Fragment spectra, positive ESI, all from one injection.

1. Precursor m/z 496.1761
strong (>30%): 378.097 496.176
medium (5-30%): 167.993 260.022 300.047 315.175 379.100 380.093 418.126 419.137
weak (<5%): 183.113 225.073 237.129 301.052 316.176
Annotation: Formula candidates: C25H31NNaO6S+, score 0.09. Retention time: 527 s.

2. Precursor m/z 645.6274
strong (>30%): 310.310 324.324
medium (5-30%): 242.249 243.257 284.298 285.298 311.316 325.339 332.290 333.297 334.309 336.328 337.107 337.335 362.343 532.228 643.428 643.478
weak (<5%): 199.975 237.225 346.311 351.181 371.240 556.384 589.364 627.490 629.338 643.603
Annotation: Formula candidates: C42H81N2O2+, score 0.17. Retention time: 529 s.

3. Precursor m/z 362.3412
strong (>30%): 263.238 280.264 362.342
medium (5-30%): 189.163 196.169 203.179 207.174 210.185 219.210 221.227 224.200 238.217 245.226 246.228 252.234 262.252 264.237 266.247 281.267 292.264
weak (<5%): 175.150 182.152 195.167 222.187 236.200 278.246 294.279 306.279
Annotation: A weak lead: FA 18:2 amide of cyclohexylamine, C24H43NO, [M+H]+. (p = 0.52). Retention time: 529 s.
Peak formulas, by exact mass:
- m/z 196.169 C12H22NO+
- m/z 203.179 C15H23+
- m/z 207.174 C14H23O+
- m/z 210.185 C13H24NO+
- m/z 219.210 C16H27+
- m/z 221.227 C16H29+
- m/z 224.200 C14H26NO+
- m/z 236.200 C15H26NO+
- m/z 238.217 C15H28NO+
- m/z 245.226 C18H29+
- m/z 262.252 C18H32N+
- m/z 266.247 C17H32NO+ (C7H12 lost)
- m/z 280.264 C18H34NO+ (C6H10 lost)
- m/z 292.264 C19H34NO+ (C5H10 lost)
- m/z 294.279 C19H36NO+ (C5H8 lost)
- m/z 306.279 C20H36NO+ (C4H8 lost)
- m/z 362.342 precursor

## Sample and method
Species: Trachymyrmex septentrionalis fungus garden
Mass spectrometer: maXis
Study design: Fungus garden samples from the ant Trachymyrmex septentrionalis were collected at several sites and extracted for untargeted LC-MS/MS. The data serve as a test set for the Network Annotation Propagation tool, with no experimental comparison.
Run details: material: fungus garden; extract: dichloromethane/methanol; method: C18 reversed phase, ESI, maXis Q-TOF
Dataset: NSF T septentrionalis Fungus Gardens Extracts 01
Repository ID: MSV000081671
